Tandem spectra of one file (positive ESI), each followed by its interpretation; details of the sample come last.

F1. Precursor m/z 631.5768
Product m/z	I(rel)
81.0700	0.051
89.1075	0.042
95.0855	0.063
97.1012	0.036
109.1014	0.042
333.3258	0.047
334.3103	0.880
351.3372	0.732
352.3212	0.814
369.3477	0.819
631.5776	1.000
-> Ion formula probably C40H75N2O3+. Estimated probability 0.77. Retention 459 s.
Peak assignments: 81.0700 = C6H9+; 89.1075 = C4H13N2+; 95.0855 = C7H11+; 97.1012 = C7H13+; 109.1014 = C8H13+; 333.3258 = C22H41N2+; 334.3103 = C22H40NO+; 351.3372 = C22H43N2O+; 352.3212 = C22H42NO2+; 369.3477 = C22H45N2O2+; 631.5776 = C40H75N2O3+ precursor

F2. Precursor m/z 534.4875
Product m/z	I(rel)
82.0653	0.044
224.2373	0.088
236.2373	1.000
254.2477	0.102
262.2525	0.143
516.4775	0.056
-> A weak lead: Cer 34:3;O2, C34H63NO3, [M+H]+. Estimated probability 0.67. Retention 465 s.
Peak assignments: 82.0653 = C5H8N+; 224.2373 = C15H30N+; 236.2373 = C16H30N+; 254.2477 = C16H32NO+; 262.2525 = C18H32N+; 516.4775 = C34H62NO2+ (H2O lost)

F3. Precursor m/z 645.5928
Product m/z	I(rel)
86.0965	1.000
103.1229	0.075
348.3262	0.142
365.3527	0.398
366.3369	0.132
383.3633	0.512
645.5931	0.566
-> Ion formula probably C41H77N2O3+. Estimated probability 0.71. Retention 463 s.
Peak assignments: 86.0965 = C5H12N+; 103.1229 = C5H15N2+; 348.3262 = C23H42NO+; 365.3527 = C23H45N2O+; 366.3369 = C23H44NO2+; 383.3633 = C23H47N2O2+; 645.5931 = C41H77N2O3+ precursor

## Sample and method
Source: Homo sapiens
Mass spectrometer: Q Exactive
Study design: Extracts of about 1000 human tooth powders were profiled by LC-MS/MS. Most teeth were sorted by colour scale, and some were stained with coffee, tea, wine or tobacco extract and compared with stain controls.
Clinical group: no disease reported
Material: tooth powder
Method: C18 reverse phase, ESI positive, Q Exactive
Extract: methanol-water (1:1)
Study: phase2 1000 teeth
Keywords: Teeth, Stains
Accession: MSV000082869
